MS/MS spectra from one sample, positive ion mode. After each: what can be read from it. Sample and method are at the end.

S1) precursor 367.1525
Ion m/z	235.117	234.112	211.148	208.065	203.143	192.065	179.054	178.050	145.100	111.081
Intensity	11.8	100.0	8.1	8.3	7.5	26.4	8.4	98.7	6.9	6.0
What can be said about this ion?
By mass alone: 111.081 C7H11O+. No confident formula. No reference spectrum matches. Retention time: 3.2 min.

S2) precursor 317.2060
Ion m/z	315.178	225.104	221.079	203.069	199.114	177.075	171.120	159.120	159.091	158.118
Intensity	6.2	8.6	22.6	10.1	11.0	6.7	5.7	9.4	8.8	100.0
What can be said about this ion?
C15H29N2O5+; most likely C15H28N2O5 as [M+H]+. No structure assigned. This scan alone may not settle the call. (p = 0.91). Retention time: 3.1 min.
Fragment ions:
  m/z 158.118 C8H16NO2+ (C7H13NO3 lost)

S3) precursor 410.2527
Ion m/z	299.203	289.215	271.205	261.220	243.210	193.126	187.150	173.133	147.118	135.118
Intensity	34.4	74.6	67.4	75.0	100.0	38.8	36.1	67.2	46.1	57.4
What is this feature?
Best ion formula, uncertain: C22H36NO6+. (p = 0.77). Retention time: 3.7 min.
Fragment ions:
  m/z 135.118 C10H15+
  m/z 147.118 C11H15+
  m/z 173.133 C13H17+
  m/z 243.210 C18H27+ (C4H9NO6 lost)
  m/z 271.205 C19H27O+ (C3H9NO5 lost)

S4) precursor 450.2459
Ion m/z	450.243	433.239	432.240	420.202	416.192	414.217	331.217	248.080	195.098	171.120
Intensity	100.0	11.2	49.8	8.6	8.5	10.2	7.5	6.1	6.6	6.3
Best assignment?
No confident formula. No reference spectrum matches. Retention time: 3.7 min.

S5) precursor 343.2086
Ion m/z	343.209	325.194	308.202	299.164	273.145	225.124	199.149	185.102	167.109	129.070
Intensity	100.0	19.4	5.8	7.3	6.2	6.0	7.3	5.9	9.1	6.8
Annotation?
By mass alone: 129.070 C10H9+. No confident formula. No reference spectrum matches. Retention time: 3.7 min.

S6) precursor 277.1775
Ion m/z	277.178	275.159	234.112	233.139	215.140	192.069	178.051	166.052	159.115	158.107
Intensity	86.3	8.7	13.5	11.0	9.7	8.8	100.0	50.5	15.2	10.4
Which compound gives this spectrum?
No confident formula. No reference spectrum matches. Retention time: 3.5 min.

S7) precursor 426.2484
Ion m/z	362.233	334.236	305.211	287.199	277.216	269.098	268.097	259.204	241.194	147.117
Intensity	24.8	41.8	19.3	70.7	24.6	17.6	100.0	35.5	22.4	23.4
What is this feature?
C22H36NO7+; most likely C22H35NO7 as [M+H]+. No structure assigned. Retention time: 4.1 min.

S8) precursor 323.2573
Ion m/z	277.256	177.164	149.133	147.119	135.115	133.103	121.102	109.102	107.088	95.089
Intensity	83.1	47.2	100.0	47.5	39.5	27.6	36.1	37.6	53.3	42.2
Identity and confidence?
By mass alone: 149.133 C11H17+, 121.102 C9H13+. No confident formula. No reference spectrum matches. Retention time: 4.4 min.

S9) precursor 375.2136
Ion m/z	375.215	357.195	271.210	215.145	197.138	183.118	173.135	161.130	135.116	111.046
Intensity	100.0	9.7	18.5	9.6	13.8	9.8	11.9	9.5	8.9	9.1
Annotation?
Best ion formula, uncertain: C20H32NaO5+. Retention time: 4.3 min.

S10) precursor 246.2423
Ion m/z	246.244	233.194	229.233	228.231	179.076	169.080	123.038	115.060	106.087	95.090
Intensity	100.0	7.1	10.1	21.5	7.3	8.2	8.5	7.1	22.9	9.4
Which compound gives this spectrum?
The ion is C14H32NO2+. Retention time: 4.3 min.

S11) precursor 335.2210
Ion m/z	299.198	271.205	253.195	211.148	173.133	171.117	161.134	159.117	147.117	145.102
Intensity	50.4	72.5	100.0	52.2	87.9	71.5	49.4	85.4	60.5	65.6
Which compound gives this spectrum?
C20H31O4+; most likely C20H30O4 as [M+H]+. No structure assigned. (p = 0.87). Retention time: 4.5 min.
Fragment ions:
  m/z 145.102 C11H13+ (C9H18O4 lost)
  m/z 147.117 C11H15+ (C9H16O4 lost)
  m/z 159.117 C12H15+ (C8H16O4 lost)
  m/z 161.134 C12H17+ (C8H14O4 lost)
  m/z 171.117 C13H15+ (C7H16O4 lost)
  m/z 173.133 C13H17+ (C7H14O4 lost)
  m/z 253.195 C19H25+ (CH6O4 lost)
  m/z 271.205 C19H27O+ (CH2O2 + H2O lost)

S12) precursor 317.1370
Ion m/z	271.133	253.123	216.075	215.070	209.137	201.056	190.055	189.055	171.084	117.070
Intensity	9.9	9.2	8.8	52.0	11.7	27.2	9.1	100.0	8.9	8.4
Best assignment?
C18H21O5+; most likely C18H20O5 as [M+H]+. No structure assigned. (p = 0.83). Retention time: 4.3 min.
Fragment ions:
  m/z 117.070 C9H9+
  m/z 189.055 C11H9O3+ (C7H12O2 lost)
  m/z 201.056 C12H9O3+ (C6H12O2 lost)
  m/z 215.070 C13H11O3+ (C5H10O2 lost)
  m/z 253.123 C17H17O2+ (CH2O2 + H2O lost)
  m/z 271.133 C17H19O3+ (CH2O2 lost)
Candidates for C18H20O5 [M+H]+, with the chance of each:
  CC1(C(=O)O)CCCC2(C)c3ccc(C(=O)O)cc3C(=O)CC12 (in silico) 15%
  something else 85%

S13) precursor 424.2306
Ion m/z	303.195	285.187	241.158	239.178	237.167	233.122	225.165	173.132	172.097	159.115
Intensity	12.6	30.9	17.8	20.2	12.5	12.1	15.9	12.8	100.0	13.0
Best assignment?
Best ion formula, uncertain: C22H34NO7+. This scan alone may not settle the call. (p = 0.83). Retention time: 3.6 min.
Fragment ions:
  m/z 172.097 C8H14NO3+
  m/z 173.132 C13H17+
  m/z 225.165 C17H21+ (C5H13NO7 lost)
  m/z 303.195 C19H27O3+ (C3H7NO4 lost)

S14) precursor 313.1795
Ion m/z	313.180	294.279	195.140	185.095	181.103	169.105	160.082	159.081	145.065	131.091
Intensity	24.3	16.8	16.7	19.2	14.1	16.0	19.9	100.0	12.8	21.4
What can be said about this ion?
C20H25O3+; most likely C20H24O3 as [M+H]+. No structure assigned. Retention time: 4.6 min.

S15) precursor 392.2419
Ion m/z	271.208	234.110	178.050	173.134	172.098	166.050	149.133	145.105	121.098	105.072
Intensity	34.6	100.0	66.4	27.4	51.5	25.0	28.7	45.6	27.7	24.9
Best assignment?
The ion is C22H34NO5+. Retention time: 3.9 min.

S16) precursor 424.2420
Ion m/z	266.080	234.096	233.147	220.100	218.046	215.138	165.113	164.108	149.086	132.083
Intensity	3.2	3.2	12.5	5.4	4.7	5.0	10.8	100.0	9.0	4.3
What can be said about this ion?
C21H34N3O6+; most likely C21H33N3O6 as [M+H]+. No structure assigned. (p = 0.79). Retention time: 3.1 min.
Fragment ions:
  m/z 164.108 C10H14NO+
  m/z 218.046 C11H8NO4+

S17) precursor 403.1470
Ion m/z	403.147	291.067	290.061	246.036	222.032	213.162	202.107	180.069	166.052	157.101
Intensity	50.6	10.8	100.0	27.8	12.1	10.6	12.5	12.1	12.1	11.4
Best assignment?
Best ion formula, uncertain: C18H24N2NaO7+. Another ion of the same compound would help confirm this. Retention time: 3.2 min.

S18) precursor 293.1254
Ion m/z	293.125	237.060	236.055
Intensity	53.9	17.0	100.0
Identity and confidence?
[M+Na]+ of C16H18N2O2, probably Quinolactacin A, CCC(C)C1N=C(O)c2c1n(C)c1ccccc1c2=O. (p = 0.74). Retention time: 3.4 min.
Fragment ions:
  m/z 236.055 C12H9N2NaO2+•
  m/z 293.125 C16H18N2NaO2+ precursor
Candidates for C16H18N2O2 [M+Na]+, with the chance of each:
  Quinolactacin A, CCC(C)C1N=C(O)c2c1n(C)c1ccccc1c2=O 74%
  Quinolactacin E, CC(C)CC1NC(=O)c2c1n(C)c1ccccc1c2=O 4%
  something else 22%

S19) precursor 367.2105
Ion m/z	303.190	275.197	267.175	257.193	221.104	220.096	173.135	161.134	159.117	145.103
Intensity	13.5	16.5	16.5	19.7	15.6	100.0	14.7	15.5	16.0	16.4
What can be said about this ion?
Best ion formula, uncertain: C20H31O6+. Retention time: 3.3 min.

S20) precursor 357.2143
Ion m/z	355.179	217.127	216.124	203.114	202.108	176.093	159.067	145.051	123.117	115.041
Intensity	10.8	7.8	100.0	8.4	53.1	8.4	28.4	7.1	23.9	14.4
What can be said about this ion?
By mass alone: 123.117 C9H15+. No confident formula. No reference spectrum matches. Retention time: 3.3 min.

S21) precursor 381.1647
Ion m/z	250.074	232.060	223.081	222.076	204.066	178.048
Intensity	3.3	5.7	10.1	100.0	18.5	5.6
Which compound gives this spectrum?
C18H25N2O7+; most likely C18H24N2O7 as [M+H]+. No structure assigned. (p = 0.81). Retention time: 3.2 min.
Fragment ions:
  m/z 204.066 C11H10NO3+ (C7H15NO4 lost)
  m/z 222.076 C11H12NO4+ (C7H13NO3 lost)
  m/z 232.060 C12H10NO4+ (C6H15NO3 lost)

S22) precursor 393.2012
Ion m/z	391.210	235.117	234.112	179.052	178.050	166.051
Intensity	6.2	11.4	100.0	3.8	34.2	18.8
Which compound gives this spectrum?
Best ion formula, uncertain: C20H29N2O6+. (p = 0.66). Retention time: 3.8 min.
Fragment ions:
  m/z 178.050 C9H8NO3+
  m/z 234.112 C13H16NO3+ (C7H13NO3 lost)

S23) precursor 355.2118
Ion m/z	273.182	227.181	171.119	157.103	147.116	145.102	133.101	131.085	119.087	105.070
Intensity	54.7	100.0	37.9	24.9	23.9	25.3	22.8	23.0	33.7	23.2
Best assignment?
By mass alone: 145.102 C11H13+, 133.101 C10H13+, 131.085 C10H11+, 105.070 C8H9+. No confident formula. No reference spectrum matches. Retention time: 3.6 min.

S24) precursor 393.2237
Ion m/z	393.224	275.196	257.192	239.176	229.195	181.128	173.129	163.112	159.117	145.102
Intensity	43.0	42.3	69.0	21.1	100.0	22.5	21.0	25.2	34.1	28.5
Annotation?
C20H34NaO6+; most likely C20H34O6 as [M+Na]+. No structure assigned. (p = 0.75). Retention time: 4.1 min.
Fragment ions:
  m/z 145.102 C11H13+
  m/z 159.117 C12H15+
  m/z 163.112 C11H15O+
  m/z 229.195 C17H25+ (C3H9NaO6 lost)
  m/z 393.224 C20H34NaO6+ precursor
Candidates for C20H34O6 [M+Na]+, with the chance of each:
  grayanotoxin III, CC1(O)CC23CC(O)C4(O)C(CC(O)C4(C)C)C(C)(O)C2CCC1C3O 17%
  CC1(O)CC23CC1CCC2C(C)(O)C1CC(O)C(C)(C)C1(O)C(O)C3O 4%
  CC1(O)C2CCC3(O)CC2(CC(O)C2(O)C1CC(O)C2(C)C)CC3(C)O 4%
  CC1CCC2C(C)(CO)C(O)CCC2(C)C12CCC(CO)(CC(=O)O)O2 3%
  something else 72%

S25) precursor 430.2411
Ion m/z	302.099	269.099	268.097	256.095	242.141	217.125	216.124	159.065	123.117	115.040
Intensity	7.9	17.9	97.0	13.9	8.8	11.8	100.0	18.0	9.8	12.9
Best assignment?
Tentatively COC(=O)CCC(=O)OCCN1C(C)(C)CC(OC(=O)CCC(=O)OC)CC1(C)C (C21H35NO8, [M+H]+). Retention time: 3.2 min.

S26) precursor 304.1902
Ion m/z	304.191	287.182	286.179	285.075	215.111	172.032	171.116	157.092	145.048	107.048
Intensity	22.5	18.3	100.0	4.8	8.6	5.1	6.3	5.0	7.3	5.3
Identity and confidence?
Best ion formula, uncertain: C18H26NO3+. (p = 0.84). Retention time: 3.3 min.
Fragment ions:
  m/z 286.179 C18H24NO2+ (H2O lost)
  m/z 304.191 C18H26NO3+ precursor

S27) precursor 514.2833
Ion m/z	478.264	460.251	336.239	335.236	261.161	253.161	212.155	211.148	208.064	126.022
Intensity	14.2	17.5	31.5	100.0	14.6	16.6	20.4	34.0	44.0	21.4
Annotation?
C26H44NO7S+; most likely C26H43NO7S as [M+H]+. No structure assigned. (p = 0.84). Retention time: 3.9 min.
Fragment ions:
  m/z 126.022 C2H8NO3S+
  m/z 208.064 C7H14NO4S+
  m/z 211.148 C16H19+
  m/z 212.155 C16H20+•
  m/z 335.236 C24H31O+ (C2H13NO6S lost)
  m/z 460.251 C26H38NO4S+ (3 H2O lost)
  m/z 478.264 C26H40NO5S+ (2 H2O lost)
Candidates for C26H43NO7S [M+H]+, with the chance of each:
  7-oxo-taurodeoxycholate, CC(CCC(=O)NCCS(=O)(=O)O)C1CCC2C3C(=O)CC4CC(O)CCC4(C)C3CC(O)C12C 34%
  CC(CCC(=O)NCCS(=O)(=O)O)C1CCC23C4C(CC(O)C12C)C1(C)CCC(O)CC1CC43O 3%
  something else 63%

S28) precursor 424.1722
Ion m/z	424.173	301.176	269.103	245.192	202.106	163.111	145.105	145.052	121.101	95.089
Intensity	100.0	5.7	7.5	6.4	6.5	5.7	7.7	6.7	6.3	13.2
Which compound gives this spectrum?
Best ion formula, uncertain: C22H27NNaO6+. Another ion of the same compound would help confirm this. Retention time: 4.1 min.

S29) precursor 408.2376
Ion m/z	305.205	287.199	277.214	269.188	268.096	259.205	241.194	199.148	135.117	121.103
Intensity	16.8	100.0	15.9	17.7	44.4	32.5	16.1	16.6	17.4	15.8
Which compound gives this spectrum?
C22H34NO6+; most likely C22H33NO6 as [M+H]+. No structure assigned. Retention time: 4.4 min.

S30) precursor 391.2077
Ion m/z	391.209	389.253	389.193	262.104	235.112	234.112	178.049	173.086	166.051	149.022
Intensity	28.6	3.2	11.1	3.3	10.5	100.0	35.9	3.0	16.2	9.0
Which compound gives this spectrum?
No confident formula. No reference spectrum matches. Retention time: 3.8 min.

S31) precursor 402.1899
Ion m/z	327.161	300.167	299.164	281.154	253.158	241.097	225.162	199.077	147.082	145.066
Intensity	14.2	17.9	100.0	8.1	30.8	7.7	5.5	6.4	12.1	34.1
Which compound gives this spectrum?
Best ion formula, uncertain: C22H28NO6+. This spectrum alone may not be enough to confirm it. (p = 0.63). Retention time: 4.1 min.
Fragment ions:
  m/z 253.158 C18H21O+ (C4H7NO5 lost)
  m/z 281.154 C19H21O2+ (C3H7NO4 lost)
  m/z 299.164 C19H23O3+ (C3H5NO3 lost)
  m/z 327.161 C20H23O4+ (C2H5NO2 lost)

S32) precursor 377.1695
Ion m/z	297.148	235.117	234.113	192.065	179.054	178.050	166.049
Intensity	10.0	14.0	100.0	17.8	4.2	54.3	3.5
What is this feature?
C19H25N2O6+; most likely C19H24N2O6 as [M+H]+. No structure assigned. (p = 0.83). Retention time: 3.5 min.
Fragment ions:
  m/z 178.050 C9H8NO3+ (C10H17NO3 lost)
  m/z 234.113 C13H16NO3+ (C6H9NO3 lost)
Candidates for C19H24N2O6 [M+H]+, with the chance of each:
  CC(C)CC(C(=O)N1CCCC1C(=O)O)N1Cc2c(O)cc(O)cc2C1=O (in silico) 18%
  something else 82%

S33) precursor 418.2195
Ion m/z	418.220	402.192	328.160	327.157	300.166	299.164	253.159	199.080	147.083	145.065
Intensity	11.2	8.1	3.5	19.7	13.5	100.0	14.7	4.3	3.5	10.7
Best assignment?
Best ion formula, uncertain: C21H33NNaO6+. Another ion of the same compound would help confirm this. (p = 0.77). Retention time: 4.1 min.
Fragment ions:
  m/z 145.065 C10H9O+
  m/z 253.159 C18H21O+ (C3H12NNaO5 lost)
  m/z 299.164 C19H23O3+ (C2H10NNaO3 lost)
  m/z 327.157 C18H24NaO4+ (C3H9NO2 lost)
  m/z 418.220 C21H33NNaO6+ precursor

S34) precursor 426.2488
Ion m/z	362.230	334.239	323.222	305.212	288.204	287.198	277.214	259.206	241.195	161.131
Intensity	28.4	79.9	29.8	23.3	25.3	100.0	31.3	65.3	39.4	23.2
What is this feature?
C22H36NO7+; most likely C22H35NO7 as [M+H]+. No structure assigned. (p = 0.79). Retention time: 4.4 min.
Fragment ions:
  m/z 241.195 C18H25+ (C4H11NO7 lost)
  m/z 259.206 C18H27O+ (C4H9NO6 lost)
  m/z 305.212 C19H29O3+ (C3H7NO4 lost)
  m/z 323.222 C19H31O4+ (C3H5NO3 lost)
  m/z 334.239 C20H32NO3+ (C2H4O4 lost)

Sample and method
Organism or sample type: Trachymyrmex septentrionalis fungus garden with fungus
Mass spectrometer: maXis
Method: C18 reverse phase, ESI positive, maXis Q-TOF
Extract: dichloromethane-methanol 2:1
Strain: JKS1884
Material: fungus garden
Project: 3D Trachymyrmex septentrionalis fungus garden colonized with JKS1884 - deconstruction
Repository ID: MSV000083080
